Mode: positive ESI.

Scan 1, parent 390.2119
[372.2613,198],[371.2578,409],[354.2503,132],[353.2474,232],[335.2362,146],[326.2554,442],[325.2520,999],[307.2412,156],[253.1786,102] [C15H25O3+],[213.1637,133] [C16H21+],[211.1486,94] [C16H19+],[199.1479,120] [C15H19+],[193.1586,210] [C13H21O+],[175.1480,445] [C13H19+],[175.1117,96] [C12H15O+],[165.1273,125] [C11H17O+],[161.1325,131] [C12H17+],[159.1167,95] [C12H15+],[149.1324,79] [C11H17+],[149.0960,340] [C10H13O+],[149.0232,170] [C8H5O3+],[148.1200,160],[147.1167,918] [C11H15+],[145.1010,337] [C11H13+],[135.1167,492] [C10H15+],[133.1010,322],[121.1011,187] [C9H13+],[119.0855,132] [C9H11+],[109.1010,107] [C8H13+],[107.0854,428] [C8H11+],[105.0698,192] [C8H9+],[95.0854,134] [C7H11+],[93.0697,268] [C7H9+],[91.0541,77] [C7H7+],[81.0699,143] [C6H9+],[79.0543,108] [C6H7+]
Result: Likely formula C18H28O8 ([M+NH4]+, ion C18H32NO8+). A better scan would help confirm this. Estimated probability 0.92. Retention time: 324 s.

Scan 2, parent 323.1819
[323.1824,999] [C16H28NaO5+ precursor],[264.1648,35],[263.1613,485] [C14H24NaO3+ (C2H4O2 lost)],[203.1405,86] [C12H20NaO+],[181.1586,169] [C12H21O+],[163.1481,235] [C12H19+],[135.1169,26] [C10H15+],[123.1167,79] [C9H15+],[121.1011,58] [C9H13+],[109.1012,25] [C8H13+],[107.0855,83] [C8H11+],[99.0803,107] [C6H11O+],[95.0854,47] [C7H11+],[93.0698,40] [C7H9+],[85.0648,66] [C5H9O+],[83.0856,40] [C6H11+],[81.0700,151] [C6H9+],[71.0494,20] [C4H7O+],[67.0545,62] [C5H7+],[57.0339,39] [C3H5O+]
Result: Likely formula C16H28O5 ([M+Na]+, ion C16H28NaO5+). Estimated probability 0.78. Retention time: 324 s.

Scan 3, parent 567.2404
[567.2393,999] [C26H40NaO12+ precursor],[555.2699,138],[554.7714,138],[507.2172,389] [C24H36NaO10+ (C2H4O2 lost)],[447.1970,278] [C22H32NaO8+],[387.1782,277] [C20H28NaO6+],[327.1562,344] [C18H24NaO4+],[267.1349,350] [C16H20NaO2+],[245.1529,278] [C16H21O2+],[185.1323,375] [C14H17+],[185.0954,79] [C13H13O+],[183.1161,95] [C14H15+],[171.1379,558] [C10H19O2+],[157.1013,160] [C12H13+],[147.1163,100] [C11H15+],[145.1012,298] [C11H13+],[143.0855,267] [C11H11+],[133.1007,78],[133.0859,232],[131.0854,192] [C10H11+],[129.0698,150] [C10H9+],[119.0852,216] [C9H11+],[117.0693,96] [C9H9+],[109.1010,83] [C8H13+],[107.0855,170] [C8H11+],[105.0695,198] [C8H9+],[103.0385,115] [C4H7O3+],[95.0853,102] [C7H11+],[93.0697,202] [C7H9+],[91.0539,129] [C7H7+],[89.0596,380] [C4H9O2+],[87.0440,113] [C4H7O2+],[81.0700,142] [C6H9+],[79.0545,143] [C6H7+],[67.0544,95] [C5H7+],[57.0702,92] [C4H9+]
Result: Best ion formula, uncertain: C26H40NaO12+. Estimated probability 0.59. Retention time: 325 s.

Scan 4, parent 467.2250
[467.2234,999] [C22H36NaO9+ precursor],[445.2242,85],[444.1458,80],[420.1702,70],[413.3053,114],[408.2062,61],[407.2034,745] [C20H32NaO7+ (C2H4O2 lost)],[396.2989,88],[395.2943,155],[347.1826,707] [C18H28NaO5+],[287.1612,267] [C16H24NaO3+],[265.1792,328] [C16H25O3+],[205.1585,419] [C14H21O+],[187.1481,149] [C14H19+],[171.1381,127] [C10H19O2+],[163.1479,103] [C12H19+],[159.1170,81] [C12H15+],[149.0958,74] [C10H13O+],[147.1170,125] [C11H15+],[145.1010,146] [C11H13+],[135.1165,60] [C10H15+],[133.1009,65],[131.0853,82] [C10H11+],[121.1010,100] [C9H13+],[119.0855,131] [C9H11+],[109.1009,57] [C8H13+],[107.0854,119] [C8H11+],[105.0696,98] [C8H9+],[97.1009,72] [C7H13+],[95.0852,100] [C7H11+],[93.0696,97] [C7H9+],[89.0596,134] [C4H9O2+],[83.0492,98] [C5H7O+],[81.0700,119] [C6H9+],[57.0702,68] [C4H9+],[55.0546,59] [C4H7+]
Result: Likely formula C22H36O9 ([M+Na]+, ion C22H36NaO9+). Estimated probability 0.86. Retention time: 325 s.

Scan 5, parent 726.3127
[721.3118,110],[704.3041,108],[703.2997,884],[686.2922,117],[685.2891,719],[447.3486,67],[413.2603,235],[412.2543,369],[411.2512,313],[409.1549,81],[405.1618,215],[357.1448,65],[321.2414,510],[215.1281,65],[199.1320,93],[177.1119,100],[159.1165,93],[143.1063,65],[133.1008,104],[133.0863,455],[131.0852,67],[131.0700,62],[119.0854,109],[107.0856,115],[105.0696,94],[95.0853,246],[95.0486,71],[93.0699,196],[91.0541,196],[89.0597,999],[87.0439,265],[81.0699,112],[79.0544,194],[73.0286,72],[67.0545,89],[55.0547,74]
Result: Fragments with one fitting formula: 159.1165 C12H15+, 131.0852 C10H11+, 119.0854 C9H11+, 107.0856 C8H11+, 105.0696 C8H9+, 95.0853 C7H11+, 93.0699 C7H9+, 91.0541 C7H7+, 89.0597 C4H9O2+, 87.0439 C4H7O2+, 81.0699 C6H9+, 79.0544 C6H7+, 73.0286 C3H5O2+, 67.0545 C5H7+, 55.0547 C4H7+. Retention time: 326 s.

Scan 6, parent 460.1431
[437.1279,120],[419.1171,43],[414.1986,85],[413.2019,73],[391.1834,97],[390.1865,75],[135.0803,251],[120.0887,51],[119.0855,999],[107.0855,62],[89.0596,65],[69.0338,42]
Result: Tentative formulas, best first: C19H26NO12+ 0.17. Fragments with one fitting formula: 119.0855 C9H11+, 107.0855 C8H11+, 89.0596 C4H9O2+. Retention time: 326 s.

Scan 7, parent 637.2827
[637.2819,999] [C30H46NaO13+ precursor],[577.2618,601] [C28H42NaO11+ (C2H4O2 lost)],[517.2399,347],[457.2190,289] [C24H34NaO7+],[397.1988,210] [C22H30NaO5+],[337.1772,250] [C20H26NaO3+],[277.1559,176] [C18H22NaO+],[259.1684,152] [C17H23O2+],[255.1740,682] [C18H23O+],[199.1479,366] [C15H19+],[197.1322,295] [C15H17+],[181.1010,129] [C14H13+],[172.1240,190] [C13H16+•],[171.1167,736] [C13H15+],[169.1011,229] [C13H13+],[159.1169,139] [C12H15+],[157.1010,408] [C12H13+],[155.0853,220] [C12H11+],[145.1011,427] [C11H13+],[143.0854,613] [C11H11+],[133.1012,486],[131.0854,437] [C10H11+],[129.0698,612] [C10H9+],[119.0854,349] [C9H11+],[117.0698,344] [C9H9+],[107.0857,227] [C8H11+],[105.0699,410] [C8H9+],[95.0854,245] [C7H11+],[95.0491,261] [C6H7O+],[93.0697,377] [C7H9+],[91.0541,423] [C7H7+],[89.0597,210] [C4H9O2+],[81.0700,348] [C6H9+],[79.0543,270] [C6H7+],[71.0494,182] [C4H7O+],[67.0545,222] [C5H7+]
Result: Best ion formula, uncertain: C30H46NaO13+. Estimated probability 0.56. Retention time: 327 s.

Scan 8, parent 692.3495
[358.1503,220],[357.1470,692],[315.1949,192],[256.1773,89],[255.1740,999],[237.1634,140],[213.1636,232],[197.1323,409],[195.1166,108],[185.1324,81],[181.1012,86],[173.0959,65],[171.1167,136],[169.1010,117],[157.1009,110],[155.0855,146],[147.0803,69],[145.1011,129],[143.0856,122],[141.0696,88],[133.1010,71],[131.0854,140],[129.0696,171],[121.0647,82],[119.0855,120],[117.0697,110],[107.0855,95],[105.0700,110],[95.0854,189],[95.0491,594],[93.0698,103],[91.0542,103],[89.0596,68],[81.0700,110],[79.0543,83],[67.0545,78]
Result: Tentative formulas, best first: C32H54NO15+ 0.15. Fragments with one fitting formula: 171.1167 C13H15+, 169.1010 C13H13+, 157.1009 C12H13+, 155.0855 C12H11+, 145.1011 C11H13+, 143.0856 C11H11+, 141.0696 C11H9+, 131.0854 C10H11+, 129.0696 C10H9+, 119.0855 C9H11+, 117.0697 C9H9+, 107.0855 C8H11+, 105.0700 C8H9+, 95.0854 C7H11+, 93.0698 C7H9+, 91.0542 C7H7+, 89.0596 C4H9O2+, 81.0700 C6H9+, 79.0543 C6H7+, 67.0545 C5H7+. Retention time: 328 s.

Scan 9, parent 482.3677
[253.2160,66] [C16H29O2+],[171.1377,44] [C10H19O2+],[157.1223,429] [C9H17O2+],[117.0909,77] [C6H13O2+],[115.0752,139] [C6H11O2+],[101.0961,48] [C6H13O+],[99.0803,192] [C6H11O+],[81.0699,65] [C6H9+],[59.0495,281] [C3H7O+],[57.0339,999] [C3H5O+]
Result: Likely formula C24H48O8 ([M+NH4]+, ion C24H52NO8+). Estimated probability 0.88. Retention time: 328 s.
Ranked candidates for C24H48O8 [M+NH4]+: C=CCOCC(C)OCC(C)OCC(C)OCC(C)OCC(C)OCC(C)OCC(C)O (in silico) (10%); 1,5,9,13,17,21,25,29-octaoxacyclodotriacontane, C1COCCCOCCCOCCCOCCCOCCCOCCCOCCCOC1 (8%); none of these (82%)

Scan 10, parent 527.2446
[527.2457,999] [C24H40NaO11+ precursor],[467.2238,345] [C22H36NaO9+ (C2H4O2 lost)],[407.2022,176] [C20H32NaO7+],[357.1469,361],[271.2262,106] [C16H31O3+],[254.2197,283],[253.2157,949] [C16H29O2+],[231.0845,182] [C8H16NaO6+],[227.2008,214] [C14H27O2+],[185.1529,223] [C11H21O2+],[171.1379,415] [C10H19O2+],[149.0960,277] [C10H13O+],[143.1065,71] [C8H15O2+],[133.0856,273],[131.0854,458] [C10H11+],[129.0543,105] [C6H9O3+],[121.1014,196] [C9H13+],[121.0753,58],[119.0856,133] [C9H11+],[115.0755,60] [C6H11O2+],[107.0854,182] [C8H11+],[105.0698,332] [C8H9+],[101.0596,151] [C5H9O2+],[95.0855,61] [C7H11+],[93.0697,203] [C7H9+],[91.0541,113] [C7H7+],[89.0597,458] [C4H9O2+],[87.0441,143] [C4H7O2+],[81.0699,168] [C6H9+],[79.0543,184] [C6H7+],[73.0286,60] [C3H5O2+],[71.0859,64] [C5H11+],[69.0702,117] [C5H9+],[69.0337,651] [C4H5O+],[67.0545,117] [C5H7+],[57.0704,132] [C4H9+]
Result: Likely formula C24H40O11 ([M+Na]+, ion C24H40NaO11+). Estimated probability 0.81. Retention time: 329 s.

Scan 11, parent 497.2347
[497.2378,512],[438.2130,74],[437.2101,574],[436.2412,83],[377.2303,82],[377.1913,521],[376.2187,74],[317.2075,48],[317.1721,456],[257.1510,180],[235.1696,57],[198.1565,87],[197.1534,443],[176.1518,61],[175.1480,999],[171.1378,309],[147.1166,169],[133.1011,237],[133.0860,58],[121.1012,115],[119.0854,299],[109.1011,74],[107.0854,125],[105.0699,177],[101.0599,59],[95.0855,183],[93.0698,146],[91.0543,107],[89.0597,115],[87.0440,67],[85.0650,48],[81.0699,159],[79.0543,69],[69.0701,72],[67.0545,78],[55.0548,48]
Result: Tentative formulas, best first: C20H37N2O12+ 0.11. Losses from the precursor: C6H12O6 to 317.1721. Fragments with one fitting formula: 147.1166 C11H15+, 121.1012 C9H13+, 119.0854 C9H11+, 109.1011 C8H13+, 107.0854 C8H11+, 105.0699 C8H9+, 101.0599 C5H9O2+, 95.0855 C7H11+, 93.0698 C7H9+, 91.0543 C7H7+, 89.0597 C4H9O2+, 87.0440 C4H7O2+, 81.0699 C6H9+, 79.0543 C6H7+, 69.0701 C5H9+, 67.0545 C5H7+. Retention time: 329 s.

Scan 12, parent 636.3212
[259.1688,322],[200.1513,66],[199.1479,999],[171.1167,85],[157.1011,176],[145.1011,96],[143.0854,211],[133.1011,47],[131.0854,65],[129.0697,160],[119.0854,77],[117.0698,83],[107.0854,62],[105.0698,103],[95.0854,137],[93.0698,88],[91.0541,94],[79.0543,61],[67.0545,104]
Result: Tentative formulas, best first: C29H50NO14+ 0.40. Fragments with one fitting formula: 171.1167 C13H15+, 157.1011 C12H13+, 145.1011 C11H13+, 143.0854 C11H11+, 131.0854 C10H11+, 129.0697 C10H9+, 119.0854 C9H11+, 117.0698 C9H9+, 107.0854 C8H11+, 105.0698 C8H9+, 95.0854 C7H11+, 93.0698 C7H9+, 91.0541 C7H7+, 79.0543 C6H7+, 67.0545 C5H7+. Retention time: 330 s.

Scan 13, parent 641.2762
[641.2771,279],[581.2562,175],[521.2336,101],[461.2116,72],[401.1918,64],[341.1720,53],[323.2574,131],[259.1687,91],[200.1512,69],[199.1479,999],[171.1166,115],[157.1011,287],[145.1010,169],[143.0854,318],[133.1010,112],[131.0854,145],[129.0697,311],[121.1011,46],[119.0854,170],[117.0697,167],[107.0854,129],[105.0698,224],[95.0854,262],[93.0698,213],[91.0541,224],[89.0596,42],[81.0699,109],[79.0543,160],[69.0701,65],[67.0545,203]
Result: Tentative formulas, best first: C26H45N2O16+ 0.25; C31H45O14+ 0.09. Losses from the precursor: C2H4O2 to 581.2562. Fragments with one fitting formula: 171.1166 C13H15+, 157.1011 C12H13+, 145.1010 C11H13+, 143.0854 C11H11+, 131.0854 C10H11+, 129.0697 C10H9+, 119.0854 C9H11+, 117.0697 C9H9+, 107.0854 C8H11+, 105.0698 C8H9+, 95.0854 C7H11+, 93.0698 C7H9+, 91.0541 C7H7+, 81.0699 C6H9+, 79.0543 C6H7+, 69.0701 C5H9+, 67.0545 C5H7+. Retention time: 330 s.

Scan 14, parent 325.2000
[325.1988,204] [C18H29O5+ precursor],[265.1776,127],[265.1407,196],[205.1587,666] [C14H21O+],[187.1480,442] [C14H19+],[163.1479,382] [C12H19+],[161.1323,256] [C12H17+],[149.0962,157] [C10H13O+],[147.1168,922] [C11H15+],[145.1011,625] [C11H13+],[135.1168,274] [C10H15+],[135.0802,209] [C9H11O+],[133.1010,222],[131.0854,799] [C10H11+],[123.1168,181] [C9H15+],[123.0807,125] [C8H11O+],[121.1011,579] [C9H13+],[121.0647,263] [C8H9O+],[119.0854,466] [C9H11+],[117.0697,242] [C9H9+],[107.0855,430] [C8H11+],[105.0698,549] [C8H9+],[95.0855,337] [C7H11+],[95.0491,999] [C6H7O+],[93.0698,455] [C7H9+],[91.0542,436] [C7H7+],[85.0648,122] [C5H9O+],[83.0855,101] [C6H11+],[83.0492,162] [C5H7O+],[81.0699,474] [C6H9+],[79.0543,505] [C6H7+],[71.0493,389] [C4H7O+],[69.0702,127] [C5H9+],[67.0546,277] [C5H7+],[57.0702,138] [C4H9+],[55.0547,132] [C4H7+]
Result: Likely formula C18H28O5 ([M+H]+, ion C18H29O5+). A better scan would help confirm this. Estimated probability 0.74. Retention time: 331 s.

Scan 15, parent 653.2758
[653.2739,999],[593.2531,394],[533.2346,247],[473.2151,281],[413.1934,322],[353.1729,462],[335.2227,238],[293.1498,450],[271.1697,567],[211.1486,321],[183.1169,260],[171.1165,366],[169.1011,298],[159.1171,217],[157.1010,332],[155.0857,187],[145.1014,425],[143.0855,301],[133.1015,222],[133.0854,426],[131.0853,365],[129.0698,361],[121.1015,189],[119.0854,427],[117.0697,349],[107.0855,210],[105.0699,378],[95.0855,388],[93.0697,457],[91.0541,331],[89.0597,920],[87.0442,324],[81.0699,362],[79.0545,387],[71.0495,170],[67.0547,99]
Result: Tentative formulas, best first: C27H45N2O16+ 0.30; C25H50O17P+ 0.09; C39H41O9+ 0.08. Losses from the precursor: C2H4O2 to 593.2531, C6H12O6 to 473.2151. Fragments with one fitting formula: 171.1165 C13H15+, 169.1011 C13H13+, 159.1171 C12H15+, 157.1010 C12H13+, 155.0857 C12H11+, 145.1014 C11H13+, 143.0855 C11H11+, 131.0853 C10H11+, 129.0698 C10H9+, 121.1015 C9H13+, 119.0854 C9H11+, 117.0697 C9H9+, 107.0855 C8H11+, 105.0699 C8H9+, 95.0855 C7H11+, 93.0697 C7H9+, 91.0541 C7H7+, 89.0597 C4H9O2+, 87.0442 C4H7O2+, 81.0699 C6H9+, 79.0545 C6H7+, 71.0495 C4H7O+, 67.0547 C5H7+. Retention time: 332 s.

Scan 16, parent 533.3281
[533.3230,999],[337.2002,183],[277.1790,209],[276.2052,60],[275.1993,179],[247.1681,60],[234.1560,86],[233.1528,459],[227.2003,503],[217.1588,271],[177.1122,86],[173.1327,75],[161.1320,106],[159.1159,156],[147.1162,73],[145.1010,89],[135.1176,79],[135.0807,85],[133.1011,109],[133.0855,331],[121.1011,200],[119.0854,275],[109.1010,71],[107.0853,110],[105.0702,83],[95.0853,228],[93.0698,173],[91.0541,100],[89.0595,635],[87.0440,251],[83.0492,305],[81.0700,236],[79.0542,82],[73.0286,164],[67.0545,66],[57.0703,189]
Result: Tentative formulas, best first: C27H49O10+ 0.09. Fragments with one fitting formula: 173.1327 C13H17+, 161.1320 C12H17+, 159.1159 C12H15+, 147.1162 C11H15+, 145.1010 C11H13+, 135.1176 C10H15+, 135.0807 C9H11O+, 121.1011 C9H13+, 119.0854 C9H11+, 109.1010 C8H13+, 107.0853 C8H11+, 105.0702 C8H9+, 95.0853 C7H11+, 93.0698 C7H9+, 91.0541 C7H7+, 89.0595 C4H9O2+, 87.0440 C4H7O2+, 83.0492 C5H7O+, 81.0700 C6H9+, 79.0542 C6H7+, 73.0286 C3H5O2+, 67.0545 C5H7+, 57.0703 C4H9+. Retention time: 333 s.

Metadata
Organism: Homo sapiens
MS platform: Q Exactive
Study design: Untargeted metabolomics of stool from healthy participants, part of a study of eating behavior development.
This injection: extract: ethanol-water (9:1); material: stool; method: C18 RP-UHPLC, Q Exactive, positive mode; clinical group: healthy
Study: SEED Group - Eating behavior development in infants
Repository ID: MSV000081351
